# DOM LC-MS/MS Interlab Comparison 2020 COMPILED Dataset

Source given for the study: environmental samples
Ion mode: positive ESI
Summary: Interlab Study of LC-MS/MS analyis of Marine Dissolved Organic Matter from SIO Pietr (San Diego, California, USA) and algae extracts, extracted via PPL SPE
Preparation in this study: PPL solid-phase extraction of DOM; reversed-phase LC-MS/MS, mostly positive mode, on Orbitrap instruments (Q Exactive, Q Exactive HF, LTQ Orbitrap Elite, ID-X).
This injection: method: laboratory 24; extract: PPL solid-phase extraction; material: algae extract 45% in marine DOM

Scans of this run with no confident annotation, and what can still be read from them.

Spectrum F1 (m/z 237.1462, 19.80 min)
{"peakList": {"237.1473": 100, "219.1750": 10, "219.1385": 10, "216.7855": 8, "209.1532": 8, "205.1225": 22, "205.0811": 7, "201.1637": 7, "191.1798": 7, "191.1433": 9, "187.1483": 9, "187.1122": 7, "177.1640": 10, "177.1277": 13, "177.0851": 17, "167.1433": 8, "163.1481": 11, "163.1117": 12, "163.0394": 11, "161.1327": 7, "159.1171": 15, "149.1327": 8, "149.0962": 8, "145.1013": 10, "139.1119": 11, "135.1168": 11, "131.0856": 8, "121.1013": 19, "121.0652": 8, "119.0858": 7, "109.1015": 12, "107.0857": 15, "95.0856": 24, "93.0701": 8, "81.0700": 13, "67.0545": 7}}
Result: Likely formula C12H22O3 ([M+Na]+, ion C12H22NaO3+). This ion alone may not settle the call.
Assigned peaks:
67.0545 C5H7+
81.0700 C6H9+
93.0701 C7H9+
95.0856 C7H11+
107.0857 C8H11+
109.1015 C8H13+
119.0858 C9H11+
121.0652 C8H9O+
121.1013 C9H13+
131.0856 C10H11+
135.1168 C10H15+
139.1119 C9H15O+ loss of C3H7NaO2
145.1013 C11H13+ loss of CH9NaO3
149.0962 C10H13O+ loss of C2H9NaO2
149.1327 C11H17+ loss of CH5NaO3
159.1171 C12H15+ loss of H7NaO3
161.1327 C12H17+ loss of H5NaO3
163.1117 C11H15O+ loss of CH7NaO2
163.1481 C12H19+ loss of H3NaO3
167.1433 C11H19O+ loss of CH3NaO2
177.1277 C12H17O+ loss of H5NaO2
237.1473 C12H22NaO3+ (precursor)

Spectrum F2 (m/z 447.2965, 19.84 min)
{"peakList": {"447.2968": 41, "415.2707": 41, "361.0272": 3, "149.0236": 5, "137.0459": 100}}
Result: Neutral losses: CH4O to 415.2707. Fragments with one fitting formula: 137.0459 C5H5N4O+. Ranked ion formulas (unconfirmed): C24H39N4O4+ 0.45.

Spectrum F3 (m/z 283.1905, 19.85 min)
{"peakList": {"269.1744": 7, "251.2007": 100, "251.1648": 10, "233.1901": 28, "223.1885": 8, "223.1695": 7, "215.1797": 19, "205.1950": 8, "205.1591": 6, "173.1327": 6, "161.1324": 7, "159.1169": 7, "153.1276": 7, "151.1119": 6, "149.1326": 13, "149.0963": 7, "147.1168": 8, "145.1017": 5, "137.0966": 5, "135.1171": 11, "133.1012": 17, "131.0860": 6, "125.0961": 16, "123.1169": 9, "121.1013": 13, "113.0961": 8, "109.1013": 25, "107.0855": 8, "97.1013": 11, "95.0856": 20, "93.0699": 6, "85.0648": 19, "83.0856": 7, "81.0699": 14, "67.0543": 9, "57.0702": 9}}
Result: The ion is C16H27O4+.
Assigned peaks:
57.0702 C4H9+
67.0543 C5H7+
81.0699 C6H9+
83.0856 C6H11+
85.0648 C5H9O+
93.0699 C7H9+
95.0856 C7H11+
97.1013 C7H13+
107.0855 C8H11+
109.1013 C8H13+
113.0961 C7H13O+
121.1013 C9H13+
123.1169 C9H15+
125.0961 C8H13O+
131.0860 C10H11+
133.1012 C10H13+
135.1171 C10H15+
137.0966 C9H13O+
145.1017 C11H13+
147.1168 C11H15+
149.0963 C10H13O+
149.1326 C11H17+
151.1119 C10H15O+
153.1276 C10H17O+
161.1324 C12H17+
173.1327 C13H17+
205.1591 C14H21O+ loss of C2H6O3
205.1950 C15H25+ loss of CH2O4
223.1695 C14H23O2+ loss of C2H4O2
251.1648 C15H23O3+ loss of CH4O
269.1744 C15H25O4+ loss of CH2

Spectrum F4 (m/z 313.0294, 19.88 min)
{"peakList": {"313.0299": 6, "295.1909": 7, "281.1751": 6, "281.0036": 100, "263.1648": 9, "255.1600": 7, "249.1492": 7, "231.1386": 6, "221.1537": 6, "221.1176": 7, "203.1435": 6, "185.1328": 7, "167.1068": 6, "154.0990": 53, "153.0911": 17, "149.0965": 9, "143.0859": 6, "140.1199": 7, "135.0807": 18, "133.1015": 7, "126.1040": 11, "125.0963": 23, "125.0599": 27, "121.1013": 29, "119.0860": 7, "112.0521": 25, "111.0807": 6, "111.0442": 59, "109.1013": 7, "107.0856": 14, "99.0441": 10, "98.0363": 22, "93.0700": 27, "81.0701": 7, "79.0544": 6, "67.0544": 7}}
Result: Neutral losses: CH4O to 281.0036. Fragments with one fitting formula: 111.0807 C7H11O+, 111.0442 C6H7O2+, 109.1013 C8H13+, 107.0856 C8H11+, 99.0441 C5H7O2+, 93.0700 C7H9+, 81.0701 C6H9+, 79.0544 C6H7+, 67.0544 C5H7+. Ranked ion formulas (unconfirmed): C11H14BrN4O2+ 0.36.

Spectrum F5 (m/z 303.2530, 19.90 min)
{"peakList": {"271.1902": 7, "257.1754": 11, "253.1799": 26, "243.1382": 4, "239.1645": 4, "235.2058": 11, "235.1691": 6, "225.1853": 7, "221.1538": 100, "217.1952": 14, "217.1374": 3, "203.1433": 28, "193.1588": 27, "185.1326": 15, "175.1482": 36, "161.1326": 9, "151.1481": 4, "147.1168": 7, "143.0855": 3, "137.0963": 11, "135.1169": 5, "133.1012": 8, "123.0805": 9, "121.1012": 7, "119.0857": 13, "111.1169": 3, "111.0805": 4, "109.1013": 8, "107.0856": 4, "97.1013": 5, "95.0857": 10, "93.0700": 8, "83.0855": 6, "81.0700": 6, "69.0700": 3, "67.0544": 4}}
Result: Likely formula C17H34O4 ([M+H]+, ion C17H35O4+). Some main peaks are unassigned, so the spectrum may be mixed.

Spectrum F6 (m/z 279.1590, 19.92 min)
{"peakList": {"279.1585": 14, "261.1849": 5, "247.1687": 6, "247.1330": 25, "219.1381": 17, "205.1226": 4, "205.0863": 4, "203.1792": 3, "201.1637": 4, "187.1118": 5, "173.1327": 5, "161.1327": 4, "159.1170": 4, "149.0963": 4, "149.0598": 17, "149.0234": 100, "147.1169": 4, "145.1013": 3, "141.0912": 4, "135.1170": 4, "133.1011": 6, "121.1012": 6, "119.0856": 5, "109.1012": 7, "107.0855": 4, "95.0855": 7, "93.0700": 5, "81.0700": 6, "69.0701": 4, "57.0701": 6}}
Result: Likely formula C16H22O4 ([M+H]+, ion C16H23O4+). Likely class: Benzene and substituted derivatives.
Assigned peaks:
57.0701 C4H9+
81.0700 C6H9+
93.0700 C7H9+
95.0855 C7H11+
107.0855 C8H11+
109.1012 C8H13+
119.0856 C9H11+
121.1012 C9H13+
133.1011 C10H13+
141.0912 C8H13O2+
149.0234 C8H5O3+
149.0598 C9H9O2+
149.0963 C10H13O+
173.1327 C13H17+
187.1118 C13H15O+ loss of C3H8O3
219.1381 C14H19O2+ loss of C2H4O2
247.1330 C15H19O3+ loss of CH4O
279.1585 C16H23O4+ (precursor)
Structure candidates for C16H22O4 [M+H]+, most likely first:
30% Dibutyl phthalate, CCCCOC(=O)c1ccccc1C(=O)OCCCC
5% Diisobutyl phthalate, CC(C)COC(=O)c1ccccc1C(=O)OCC(C)C
65% something else

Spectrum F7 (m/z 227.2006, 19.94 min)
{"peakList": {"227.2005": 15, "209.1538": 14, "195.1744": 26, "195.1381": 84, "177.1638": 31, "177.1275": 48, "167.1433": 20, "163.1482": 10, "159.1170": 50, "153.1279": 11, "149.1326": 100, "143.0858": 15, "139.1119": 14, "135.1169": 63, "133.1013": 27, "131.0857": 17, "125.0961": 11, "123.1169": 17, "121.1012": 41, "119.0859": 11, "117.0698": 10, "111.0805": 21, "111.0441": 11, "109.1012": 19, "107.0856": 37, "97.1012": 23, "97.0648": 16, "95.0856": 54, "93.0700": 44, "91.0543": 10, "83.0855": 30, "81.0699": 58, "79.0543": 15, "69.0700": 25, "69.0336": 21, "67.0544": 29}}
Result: A weak lead: FA 13:1 methyl ester, C14H26O2, [M+H]+.
Assigned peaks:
67.0544 C5H7+
69.0336 C4H5O+
69.0700 C5H9+
79.0543 C6H7+
81.0699 C6H9+
83.0855 C6H11+
91.0543 C7H7+
93.0700 C7H9+
95.0856 C7H11+
97.0648 C6H9O+
97.1012 C7H13+
107.0856 C8H11+
109.1012 C8H13+
111.0805 C7H11O+
119.0859 C9H11+
121.1012 C9H13+
123.1169 C9H15+
125.0961 C8H13O+
139.1119 C9H15O+ loss of C5H12O
149.1326 C11H17+ loss of C3H10O2
153.1279 C10H17O+ loss of C4H10O
163.1482 C12H19+ loss of C2H8O2
167.1433 C11H19O+ loss of C3H8O
177.1638 C13H21+ loss of CH6O2
195.1744 C13H23O+ loss of CH4O
227.2005 C14H27O2+ (precursor)

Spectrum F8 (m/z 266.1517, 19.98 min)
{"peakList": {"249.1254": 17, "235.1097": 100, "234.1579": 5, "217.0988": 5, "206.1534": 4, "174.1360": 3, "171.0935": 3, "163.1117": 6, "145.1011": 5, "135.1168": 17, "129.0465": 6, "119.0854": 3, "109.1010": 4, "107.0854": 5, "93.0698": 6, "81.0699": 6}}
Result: Ion formula probably C12H25ClNO3+. This ion alone may not settle the call.
Assigned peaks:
81.0699 C6H9+
93.0698 C7H9+
107.0854 C8H11+
109.1010 C8H13+
129.0465 C7H10Cl+
135.1168 C10H15+
145.1011 C11H13+
217.0988 C11H18ClO2+ loss of CH7NO
235.1097 C11H20ClO3+ loss of CH5N
249.1254 C12H22ClO3+ loss of NH3

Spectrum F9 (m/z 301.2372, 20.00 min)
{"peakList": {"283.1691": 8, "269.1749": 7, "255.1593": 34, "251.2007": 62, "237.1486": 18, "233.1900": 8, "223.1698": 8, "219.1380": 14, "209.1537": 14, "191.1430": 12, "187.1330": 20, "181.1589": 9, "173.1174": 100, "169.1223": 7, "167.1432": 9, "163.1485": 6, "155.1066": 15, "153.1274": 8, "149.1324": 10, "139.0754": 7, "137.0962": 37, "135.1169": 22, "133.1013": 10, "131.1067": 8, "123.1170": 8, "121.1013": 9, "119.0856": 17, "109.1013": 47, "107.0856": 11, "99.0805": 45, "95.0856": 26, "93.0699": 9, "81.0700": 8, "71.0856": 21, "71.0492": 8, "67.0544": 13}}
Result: Likely formula C17H32O4 ([M+H]+, ion C17H33O4+).
Assigned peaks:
67.0544 C5H7+
71.0492 C4H7O+
71.0856 C5H11+
81.0700 C6H9+
93.0699 C7H9+
95.0856 C7H11+
99.0805 C6H11O+
107.0856 C8H11+
109.1013 C8H13+
119.0856 C9H11+
121.1013 C9H13+
123.1170 C9H15+
131.1067 C7H15O2+
133.1013 C10H13+
135.1169 C10H15+
137.0962 C9H13O+
139.0754 C8H11O2+
149.1324 C11H17+
153.1274 C10H17O+
155.1066 C9H15O2+
163.1485 C12H19+
167.1432 C11H19O+
169.1223 C10H17O2+
173.1174 C9H17O3+
181.1589 C12H21O+
187.1330 C10H19O3+
223.1698 C14H23O2+ loss of C3H10O2
233.1900 C16H25O+ loss of CH8O3
251.2007 C16H27O2+ loss of CH6O2

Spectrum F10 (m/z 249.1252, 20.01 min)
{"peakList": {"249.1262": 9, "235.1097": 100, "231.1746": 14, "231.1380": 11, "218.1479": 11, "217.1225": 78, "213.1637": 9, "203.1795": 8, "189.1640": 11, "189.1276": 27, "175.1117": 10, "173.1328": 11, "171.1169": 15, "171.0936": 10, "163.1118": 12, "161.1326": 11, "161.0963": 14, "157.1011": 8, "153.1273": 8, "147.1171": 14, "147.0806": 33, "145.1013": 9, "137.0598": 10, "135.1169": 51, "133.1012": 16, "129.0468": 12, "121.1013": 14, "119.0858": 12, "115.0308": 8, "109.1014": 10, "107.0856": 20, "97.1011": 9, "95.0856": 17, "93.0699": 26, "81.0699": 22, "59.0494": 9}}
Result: Likely formula C12H21ClO3 ([M+H]+, ion C12H22ClO3+).
Assigned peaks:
59.0494 C3H7O+
81.0699 C6H9+
93.0699 C7H9+
95.0856 C7H11+
97.1011 C7H13+
107.0856 C8H11+
109.1014 C8H13+
115.0308 C6H8Cl+
119.0858 C9H11+
121.1013 C9H13+
129.0468 C7H10Cl+
133.1012 C10H13+
135.1169 C10H15+
145.1013 C11H13+
147.1171 C11H15+
153.1273 C10H17O+ loss of C2H5ClO2
161.1326 C12H17+ loss of H5ClO3
163.1118 C11H15O+ loss of CH7ClO2
171.0936 C10H16Cl+ loss of C2H6O3
235.1097 C11H20ClO3+ loss of CH2
249.1262 C12H22ClO3+ (precursor)

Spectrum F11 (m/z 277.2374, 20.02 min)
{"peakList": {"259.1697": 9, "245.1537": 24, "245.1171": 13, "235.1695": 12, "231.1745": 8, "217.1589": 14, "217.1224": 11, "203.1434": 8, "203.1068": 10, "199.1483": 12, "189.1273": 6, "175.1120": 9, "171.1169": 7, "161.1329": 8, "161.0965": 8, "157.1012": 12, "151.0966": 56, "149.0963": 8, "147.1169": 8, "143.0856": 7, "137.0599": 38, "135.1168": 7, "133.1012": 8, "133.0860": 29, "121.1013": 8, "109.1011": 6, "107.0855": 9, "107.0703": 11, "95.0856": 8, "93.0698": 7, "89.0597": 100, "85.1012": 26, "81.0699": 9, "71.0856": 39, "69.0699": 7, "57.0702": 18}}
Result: Tentatively 2-[2-(2-nonoxyethoxy)ethoxy]ethanol, CCCCCCCCCOCCOCCOCCO or a related isomer (C15H32O4, [M+H]+).
Assigned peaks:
57.0702 C4H9+
69.0699 C5H9+
71.0856 C5H11+
81.0699 C6H9+
85.1012 C6H13+
93.0698 C7H9+
95.0856 C7H11+
107.0703 C4H11O3+
107.0855 C8H11+
109.1011 C8H13+
121.1013 C9H13+
133.1012 C10H13+
135.1168 C10H15+
147.1169 C11H15+
151.0966 C6H15O4+
161.1329 C12H17+
Structure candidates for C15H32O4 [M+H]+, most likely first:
25% 2-[2-(2-nonoxyethoxy)ethoxy]ethanol, CCCCCCCCCOCCOCCOCCO
75% something else

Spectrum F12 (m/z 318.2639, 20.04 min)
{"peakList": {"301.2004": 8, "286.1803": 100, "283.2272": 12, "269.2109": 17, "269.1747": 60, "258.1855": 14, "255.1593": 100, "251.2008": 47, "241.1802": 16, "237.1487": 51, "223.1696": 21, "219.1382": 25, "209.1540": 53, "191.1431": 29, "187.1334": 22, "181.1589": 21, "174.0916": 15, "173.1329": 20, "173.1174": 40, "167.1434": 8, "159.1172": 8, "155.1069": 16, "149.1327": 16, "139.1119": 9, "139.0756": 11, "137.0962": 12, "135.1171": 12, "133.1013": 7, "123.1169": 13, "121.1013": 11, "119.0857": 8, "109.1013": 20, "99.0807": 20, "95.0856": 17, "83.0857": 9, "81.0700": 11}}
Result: The ion is C17H36NO4+. This ion alone may not settle the call.

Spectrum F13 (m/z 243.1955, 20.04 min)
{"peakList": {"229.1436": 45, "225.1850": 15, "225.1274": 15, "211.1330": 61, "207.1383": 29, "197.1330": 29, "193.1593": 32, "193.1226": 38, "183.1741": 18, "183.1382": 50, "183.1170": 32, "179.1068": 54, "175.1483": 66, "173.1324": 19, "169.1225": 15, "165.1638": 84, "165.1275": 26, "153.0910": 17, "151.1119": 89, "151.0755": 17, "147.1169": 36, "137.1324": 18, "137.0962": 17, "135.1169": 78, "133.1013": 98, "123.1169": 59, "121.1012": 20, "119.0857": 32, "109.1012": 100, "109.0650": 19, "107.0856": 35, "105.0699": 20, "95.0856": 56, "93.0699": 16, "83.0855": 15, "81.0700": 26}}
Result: Likely formula C14H26O3 ([M+H]+, ion C14H27O3+).
Assigned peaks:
81.0700 C6H9+
83.0855 C6H11+
93.0699 C7H9+
95.0856 C7H11+
105.0699 C8H9+
107.0856 C8H11+
109.0650 C7H9O+
109.1012 C8H13+
119.0857 C9H11+
121.1012 C9H13+
123.1169 C9H15+
133.1013 C10H13+
137.1324 C10H17+
147.1169 C11H15+ loss of C3H12O3
165.1275 C11H17O+ loss of C3H10O2
165.1638 C12H21+ loss of C2H6O3
169.1225 C10H17O2+ loss of C4H10O
173.1324 C13H17+ loss of CH10O3
175.1483 C13H19+ loss of CH8O3
183.1382 C11H19O2+ loss of C3H8O
183.1741 C12H23O+ loss of C2H4O2
193.1593 C13H21O+ loss of CH6O2
225.1850 C14H25O2+ loss of H2O

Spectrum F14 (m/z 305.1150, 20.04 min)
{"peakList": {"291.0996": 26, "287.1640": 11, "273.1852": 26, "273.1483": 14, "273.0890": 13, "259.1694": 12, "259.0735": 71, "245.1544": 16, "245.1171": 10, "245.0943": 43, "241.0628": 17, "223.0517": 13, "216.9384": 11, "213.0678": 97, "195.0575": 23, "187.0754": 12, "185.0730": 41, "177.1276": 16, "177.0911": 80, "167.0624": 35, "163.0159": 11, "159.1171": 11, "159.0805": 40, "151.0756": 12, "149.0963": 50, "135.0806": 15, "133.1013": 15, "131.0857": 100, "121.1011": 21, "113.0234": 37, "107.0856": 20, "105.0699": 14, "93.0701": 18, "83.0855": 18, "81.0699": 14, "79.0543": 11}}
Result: Likely formula C14H21ClO5 ([M+H]+, ion C14H22ClO5+).
Assigned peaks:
79.0543 C6H7+
81.0699 C6H9+
83.0855 C6H11+
93.0701 C7H9+
105.0699 C8H9+
107.0856 C8H11+
113.0234 C5H5O3+
121.1011 C9H13+
131.0857 C10H11+
133.1013 C10H13+
135.0806 C9H11O+
149.0963 C10H13O+
151.0756 C9H11O2+
159.0805 C11H11O+
159.1171 C12H15+
163.0159 C6H8ClO3+
167.0624 C10H12Cl+
177.0911 C11H13O2+
177.1276 C12H17O+
185.0730 C10H14ClO+
195.0575 C11H12ClO+
213.0678 C11H14ClO2+ loss of C3H8O3
223.0517 C12H12ClO2+ loss of C2H10O3
241.0628 C12H14ClO3+ loss of C2H8O2
245.0943 C12H18ClO3+ loss of C2H4O2
259.0735 C12H16ClO4+ loss of C2H6O
273.0890 C13H18ClO4+ loss of CH4O
291.0996 C13H20ClO5+ loss of CH2

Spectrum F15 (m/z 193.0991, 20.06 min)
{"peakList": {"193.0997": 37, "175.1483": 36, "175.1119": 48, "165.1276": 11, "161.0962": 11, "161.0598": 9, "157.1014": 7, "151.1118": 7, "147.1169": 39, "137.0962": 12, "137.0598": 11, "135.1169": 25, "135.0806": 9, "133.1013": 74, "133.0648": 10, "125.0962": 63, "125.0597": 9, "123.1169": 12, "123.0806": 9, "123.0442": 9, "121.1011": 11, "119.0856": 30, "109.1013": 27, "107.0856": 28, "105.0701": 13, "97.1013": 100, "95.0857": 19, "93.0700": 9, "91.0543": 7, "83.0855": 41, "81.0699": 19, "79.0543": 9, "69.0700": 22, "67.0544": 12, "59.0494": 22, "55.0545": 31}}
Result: Fragments with one fitting formula: 157.1014 C12H13+, 137.0962 C9H13O+, 137.0598 C8H9O2+, 135.0806 C9H11O+, 125.0962 C8H13O+, 125.0597 C7H9O2+, 123.0806 C8H11O+, 123.0442 C7H7O2+, 121.1011 C9H13+, 119.0856 C9H11+, 109.1013 C8H13+, 107.0856 C8H11+, 105.0701 C8H9+, 97.1013 C7H13+, 95.0857 C7H11+, 93.0700 C7H9+, 91.0543 C7H7+, 83.0855 C6H11+, 81.0699 C6H9+, 79.0543 C6H7+, 69.0700 C5H9+, 67.0544 C5H7+, 59.0494 C3H7O+, 55.0545 C4H7+. Ranked ion formulas (unconfirmed): C10H18KO+ 0.09.

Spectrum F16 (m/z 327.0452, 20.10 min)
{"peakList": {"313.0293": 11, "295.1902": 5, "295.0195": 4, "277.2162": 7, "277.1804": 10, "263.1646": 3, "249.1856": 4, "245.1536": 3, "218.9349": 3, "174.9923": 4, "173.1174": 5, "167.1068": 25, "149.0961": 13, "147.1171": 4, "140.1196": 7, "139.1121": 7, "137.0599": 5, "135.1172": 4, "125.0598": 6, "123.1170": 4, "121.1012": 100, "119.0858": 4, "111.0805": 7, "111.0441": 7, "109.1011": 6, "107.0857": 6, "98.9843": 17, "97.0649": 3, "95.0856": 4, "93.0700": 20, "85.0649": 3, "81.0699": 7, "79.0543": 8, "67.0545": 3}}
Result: Fragments with one fitting formula: 125.0598 C7H9O2+, 121.1012 C9H13+, 111.0805 C7H11O+, 111.0441 C6H7O2+, 109.1011 C8H13+, 107.0857 C8H11+, 93.0700 C7H9+, 81.0699 C6H9+, 79.0543 C6H7+. Ranked ion formulas (unconfirmed): C15H16ClO4S+ 0.21; C12H16BrN4O2+ 0.09.
